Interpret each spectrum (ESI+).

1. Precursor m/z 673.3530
673.3523 100 C31H50N6NaO9+ precursor
628.3318 39 C30H47N5NaO8+ (CH3NO lost)
545.2941 66
448.2420 24
417.2103 25
402.2357 45
349.1738 18 C16H26N2NaO5+
334.1735 20
237.1211 19 C10H18N2NaO3+
70.0658 17 C4H8N+
ID: Tentative composition C31H50N6NaO9+. Estimated probability 0.51. CE 35.

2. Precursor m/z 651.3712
309.1804 13 C16H25N2O4+
244.1290 75 C10H18N3O4+
231.0277 7
231.0242 6
230.9966 5
230.9346 8
227.1026 8 C10H15N2O4+
147.0764 39 C5H11N2O3+
130.0499 9 C5H8NO3+
70.0658 100 C4H8N+
ID: Tentative composition C31H51N6O9+. Estimated probability 0.77. CE 35.

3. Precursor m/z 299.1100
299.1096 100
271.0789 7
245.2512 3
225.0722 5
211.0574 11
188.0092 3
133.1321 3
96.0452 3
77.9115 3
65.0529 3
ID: [M+Na]+ of C12H20O7; a weak lead is Triethyl citrate, CCOC(=O)CC(O)(CC(=O)OCC)C(=O)OCC or something close to it. CE 35.

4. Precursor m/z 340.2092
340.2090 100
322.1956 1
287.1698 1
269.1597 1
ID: Ion C16H31NNaO5+, likely [M+Na]+ of C16H31NO5; structure open. Another ion of the same compound would help confirm this. Estimated probability 0.87. CE 35.

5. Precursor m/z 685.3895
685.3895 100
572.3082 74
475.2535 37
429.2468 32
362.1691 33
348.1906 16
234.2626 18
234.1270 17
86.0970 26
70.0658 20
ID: Small ions: 86.0970 C5H12N+. Often a marker: 86.0970 (leucine or isoleucine immonium); isomers are possible. No confident formula. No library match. CE 35.

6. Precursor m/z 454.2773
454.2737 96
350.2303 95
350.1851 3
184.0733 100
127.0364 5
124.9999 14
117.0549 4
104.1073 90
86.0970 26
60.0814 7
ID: Small ions: 104.1073 C5H14NO+, 86.0970 C5H12N+. Often a marker: 104.1073 (choline); isomers are possible. Ranked ion formulas (unconfirmed): C22H41NNaO7+ 0.24. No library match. CE 35.

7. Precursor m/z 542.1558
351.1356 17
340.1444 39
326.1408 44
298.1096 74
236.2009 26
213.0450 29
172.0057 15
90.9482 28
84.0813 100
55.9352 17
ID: Small ions: 84.0813 C5H10N+. Often a marker: 84.0813 (lysine or pipecolate immonium); isomers are possible. No confident formula. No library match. CE 35.

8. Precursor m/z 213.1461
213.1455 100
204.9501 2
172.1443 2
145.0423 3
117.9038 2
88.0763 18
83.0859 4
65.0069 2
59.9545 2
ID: Small ions: 172.1443 C8H18N3O+. No confident formula. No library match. CE 35.
